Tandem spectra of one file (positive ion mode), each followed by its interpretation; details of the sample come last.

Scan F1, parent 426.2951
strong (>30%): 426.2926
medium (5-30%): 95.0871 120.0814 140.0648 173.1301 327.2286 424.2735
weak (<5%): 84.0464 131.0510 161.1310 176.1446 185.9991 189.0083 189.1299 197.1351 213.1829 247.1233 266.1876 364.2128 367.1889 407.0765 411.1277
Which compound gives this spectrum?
Tentative composition C25H41NNaO3+. This ion alone may not settle the call. RT = 7.7 min

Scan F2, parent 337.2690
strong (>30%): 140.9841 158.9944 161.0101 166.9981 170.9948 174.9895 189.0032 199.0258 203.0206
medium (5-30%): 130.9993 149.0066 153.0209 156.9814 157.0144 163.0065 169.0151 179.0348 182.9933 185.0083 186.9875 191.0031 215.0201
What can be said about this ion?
Composition C19H38NaO3+; not identified further. This ion alone may not settle the call. Much of the strong signal is not assigned to this ion. RT = 8.0 min

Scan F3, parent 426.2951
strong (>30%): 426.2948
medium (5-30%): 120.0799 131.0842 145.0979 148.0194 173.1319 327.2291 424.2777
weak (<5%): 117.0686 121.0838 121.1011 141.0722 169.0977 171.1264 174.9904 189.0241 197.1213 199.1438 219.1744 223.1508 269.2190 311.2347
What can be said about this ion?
Tentative composition C25H41NNaO3+. This ion alone may not settle the call. Estimated probability 0.64. RT = 7.7 min.
Annotated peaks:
  426.2948 precursor
  121.1011 C9H13+

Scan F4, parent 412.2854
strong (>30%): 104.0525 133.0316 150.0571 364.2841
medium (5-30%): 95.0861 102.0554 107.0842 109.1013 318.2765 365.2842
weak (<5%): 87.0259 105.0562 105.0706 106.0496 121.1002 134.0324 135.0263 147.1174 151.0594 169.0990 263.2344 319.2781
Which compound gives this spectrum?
Tentatively the lipid FA 18:2 amide of methionine (C23H41NO3S, [M+H]+). Estimated probability 0.60. RT = 7.6 min.
Annotated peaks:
  364.2841 C22H38NO3+ (CH4S lost)
  318.2765 C21H36NO+ (C2H6O2S lost)
  263.2344 C18H31O+
  150.0571 C5H12NO2S+
  133.0316 C5H9O2S+
  109.1013 C8H13+
  107.0842 C8H11+
  106.0496 C3H8NO3+
  105.0706 C8H9+
  104.0525 C4H10NS+
  102.0554 C4H8NO2+
  95.0861 C7H11+
  87.0259 C4H7S+

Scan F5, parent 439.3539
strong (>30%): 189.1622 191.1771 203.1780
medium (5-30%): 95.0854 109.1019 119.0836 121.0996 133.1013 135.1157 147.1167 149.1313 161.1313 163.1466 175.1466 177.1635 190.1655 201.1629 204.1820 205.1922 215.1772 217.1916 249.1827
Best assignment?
Composition C30H47O2+; not identified further. Likely class: Prenol lipids. A better scan would help confirm this. Estimated probability 0.95. RT = 7.8 min.
Possible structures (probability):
  Oleanolic acid, CC1(C)CCC2(C(=O)O)CCC3(C)C(=CCC4C5(C)CCC(O)C(C)(C)C5CCC43C)C2C1 as [M+H-H2O]+: 13%
  Ursolic acid, CC1CCC2(C(=O)O)CCC3(C)C(=CCC4C5(C)CCC(O)C(C)(C)C5CCC43C)C2C1C as [M+H-H2O]+: 11%
  Ursolic acid (Malol), CC1CC(C(=O)O)C2CCC3(C)C(=CCC4C5(C)CCC(O)C(C)(C)C5CCC43C)C2C1C as [M+H-H2O]+: 8%
  Katonic acid, CC1(C(=O)O)CCC2(C)CCC3(C)C(=CCC4C5(C)CCC(O)C(C)(C)C5CCC43C)C2C1 as [M+H-H2O]+: 5%
  CC(C)C1=C2CCC3(C)C(CCC4C5C6OC(=O)C5(CCC6(C)C)CCC43C)C2(C)CC1 as [M+H]+: 4%
  none of these: 59%
Annotated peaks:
  249.1827 C16H25O2+
  215.1772 C16H23+
  203.1780 C15H23+
  201.1629 C15H21+
  189.1622 C14H21+
  177.1635 C13H21+
  175.1466 C13H19+
  163.1466 C12H19+
  161.1313 C12H17+
  149.1313 C11H17+
  147.1167 C11H15+
  135.1157 C10H15+
  133.1013 C10H13+
  121.0996 C9H13+
  119.0836 C9H11+
  109.1019 C8H13+
  95.0854 C7H11+

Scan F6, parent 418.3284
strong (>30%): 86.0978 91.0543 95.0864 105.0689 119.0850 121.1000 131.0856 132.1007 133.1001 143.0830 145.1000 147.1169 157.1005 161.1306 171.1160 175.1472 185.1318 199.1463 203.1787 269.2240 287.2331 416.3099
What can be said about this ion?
Probably FA 20:4 amide of leucine, C26H43NO3, as [M+H]+. Estimated probability 0.76. RT = 7.9 min.
Annotated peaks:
  269.2240 C20H29+
  203.1787 C15H23+
  199.1463 C15H19+
  185.1318 C14H17+
  175.1472 C13H19+
  171.1160 C13H15+
  161.1306 C12H17+
  157.1005 C12H13+
  147.1169 C11H15+
  145.1000 C11H13+
  133.1001 C10H13+
  132.1007 C6H14NO2+
  131.0856 C10H11+
  121.1000 C9H13+
  119.0850 C9H11+
  105.0689 C8H9+
  95.0864 C7H11+
  91.0543 C7H7+
  86.0978 C5H12N+

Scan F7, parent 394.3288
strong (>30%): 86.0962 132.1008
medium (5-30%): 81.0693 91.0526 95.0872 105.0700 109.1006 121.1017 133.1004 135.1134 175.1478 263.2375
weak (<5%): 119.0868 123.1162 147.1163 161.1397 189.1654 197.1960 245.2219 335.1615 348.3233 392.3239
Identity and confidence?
Tentatively the lipid FA 18:2 amide of leucine (C24H43NO3, [M+H]+). Estimated probability 0.62. RT = 7.9 min.
Annotated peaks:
  263.2375 C18H31O+
  175.1478 C13H19+
  147.1163 C11H15+
  133.1004 C10H13+
  132.1008 C6H14NO2+
  121.1017 C9H13+
  109.1006 C8H13+
  105.0700 C8H9+
  95.0872 C7H11+
  91.0526 C7H7+
  86.0962 C5H12N+
  81.0693 C6H9+

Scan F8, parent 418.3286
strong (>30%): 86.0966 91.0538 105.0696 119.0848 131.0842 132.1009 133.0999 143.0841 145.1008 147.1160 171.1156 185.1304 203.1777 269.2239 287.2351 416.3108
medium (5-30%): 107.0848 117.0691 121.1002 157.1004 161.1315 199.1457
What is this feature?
Tentative composition C26H44NO3+. A better scan would help confirm this. Estimated probability 0.78. RT = 7.9 min.
Annotated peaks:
  287.2351 C20H31O+
  269.2239 C20H29+
  203.1777 C15H23+
  199.1457 C15H19+
  185.1304 C14H17+
  171.1156 C13H15+
  161.1315 C12H17+
  157.1004 C12H13+
  147.1160 C11H15+
  145.1008 C11H13+
  143.0841 C11H11+
  133.0999 C10H13+
  132.1009 C6H14NO2+
  131.0842 C10H11+
  121.1002 C9H13+
  119.0848 C9H11+
  117.0691 C9H9+
  107.0848 C8H11+
  105.0696 C8H9+
  91.0538 C7H7+
  86.0966 C5H12N+

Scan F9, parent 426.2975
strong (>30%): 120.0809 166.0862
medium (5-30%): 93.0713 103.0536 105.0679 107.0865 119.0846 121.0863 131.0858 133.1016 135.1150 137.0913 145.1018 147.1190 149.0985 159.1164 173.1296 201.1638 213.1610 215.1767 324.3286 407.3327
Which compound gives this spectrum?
Probably FA 18:3 amide of phenylalanine, C27H39NO3, as [M+H]+. Estimated probability 0.76. RT = 7.6 min.
Annotated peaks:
  201.1638 C15H21+
  166.0862 C9H12NO2+
  159.1164 C12H15+
  145.1018 C11H13+
  135.1150 C10H15+
  133.1016 C10H13+
  131.0858 C10H11+
  120.0809 C8H10N+
  119.0846 C9H11+
  107.0865 C8H11+
  103.0536 C8H7+
  93.0713 C7H9+

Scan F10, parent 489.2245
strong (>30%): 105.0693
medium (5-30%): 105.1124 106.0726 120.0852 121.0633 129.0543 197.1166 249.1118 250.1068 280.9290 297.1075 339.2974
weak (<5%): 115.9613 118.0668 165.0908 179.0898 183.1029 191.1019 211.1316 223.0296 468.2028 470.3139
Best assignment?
Tentative composition C30H33O6+. This ion alone may not settle the call. Estimated probability 0.75. RT = 7.5 min.
Annotated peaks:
  249.1118 C14H17O4+
  211.1316 C12H19O3+
  197.1166 C11H17O3+
  183.1029 C10H15O3+
  179.0898 C7H15O5+
  165.0908 C10H13O2+
  129.0543 C6H9O3+
  121.0633 C8H9O+
  105.0693 C8H9+

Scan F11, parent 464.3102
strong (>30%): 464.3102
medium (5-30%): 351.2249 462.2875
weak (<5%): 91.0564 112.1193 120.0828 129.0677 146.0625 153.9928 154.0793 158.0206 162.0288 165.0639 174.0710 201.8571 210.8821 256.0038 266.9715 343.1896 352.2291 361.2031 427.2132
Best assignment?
Tentative composition C28H43NNaO3+. This ion alone may not settle the call. RT = 7.9 min

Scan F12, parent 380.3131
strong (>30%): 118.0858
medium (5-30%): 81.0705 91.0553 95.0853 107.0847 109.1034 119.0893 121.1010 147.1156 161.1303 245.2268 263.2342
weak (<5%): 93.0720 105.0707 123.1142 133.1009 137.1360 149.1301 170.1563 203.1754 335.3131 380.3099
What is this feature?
Tentatively the lipid FA 18:2 amide of valine (C23H41NO3, [M+H]+). A better scan would help confirm this. Estimated probability 0.52. RT = 7.7 min.
Annotated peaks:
  263.2342 C18H31O+
  245.2268 C18H29+
  147.1156 C11H15+
  133.1009 C10H13+
  121.1010 C9H13+
  118.0858 C5H12NO2+
  107.0847 C8H11+
  95.0853 C7H11+
  91.0553 C7H7+
  81.0705 C6H9+

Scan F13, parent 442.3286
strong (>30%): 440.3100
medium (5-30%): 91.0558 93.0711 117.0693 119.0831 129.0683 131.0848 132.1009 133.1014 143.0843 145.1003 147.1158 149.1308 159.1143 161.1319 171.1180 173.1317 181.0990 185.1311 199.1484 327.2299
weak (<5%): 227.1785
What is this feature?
Tentative composition C28H44NO3+. A better scan would help confirm this. Much of the strong signal is not assigned to this ion. RT = 7.9 min

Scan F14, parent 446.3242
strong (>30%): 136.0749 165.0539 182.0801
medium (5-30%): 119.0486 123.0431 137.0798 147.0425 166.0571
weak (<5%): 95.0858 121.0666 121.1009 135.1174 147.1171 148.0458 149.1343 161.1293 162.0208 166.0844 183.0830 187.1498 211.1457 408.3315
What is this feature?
Tentative composition C27H44NO4+. A better scan would help confirm this. Estimated probability 0.76. RT = 7.6 min.
Annotated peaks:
  182.0801 C9H12NO3+
  165.0539 C9H9O3+
  147.0425 C9H7O2+
  136.0749 C8H10NO+
  123.0431 C7H7O2+
  119.0486 C8H7O+

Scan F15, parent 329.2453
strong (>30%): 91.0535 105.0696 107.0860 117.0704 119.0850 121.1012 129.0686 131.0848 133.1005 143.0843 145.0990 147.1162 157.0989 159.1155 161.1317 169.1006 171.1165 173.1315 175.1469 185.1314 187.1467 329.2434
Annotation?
Tentative composition C22H33O2+. A better scan would help confirm this. Estimated probability 0.69. RT = 7.8 min.
Annotated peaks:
  187.1467 C14H19+
  185.1314 C14H17+
  175.1469 C13H19+
  173.1315 C13H17+
  171.1165 C13H15+
  169.1006 C13H13+
  161.1317 C12H17+
  159.1155 C12H15+
  147.1162 C11H15+
  143.0843 C11H11+
  133.1005 C10H13+
  131.0848 C10H11+
  129.0686 C10H9+
  121.1012 C9H13+
  119.0850 C9H11+
  117.0704 C9H9+
  107.0860 C8H11+
  105.0696 C8H9+
  91.0535 C7H7+

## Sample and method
Organism or sample type: Mus musculus
Mass spectrometer: impact
Study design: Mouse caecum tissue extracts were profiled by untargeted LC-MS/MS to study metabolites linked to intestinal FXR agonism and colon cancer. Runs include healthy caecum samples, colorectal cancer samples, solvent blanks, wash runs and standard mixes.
This injection: method: C18 RP-UHPLC, Bruker Maxis Impact, positive ESI; health: healthy; extract: methanol-water (1:1); material: caecum tissue
Project: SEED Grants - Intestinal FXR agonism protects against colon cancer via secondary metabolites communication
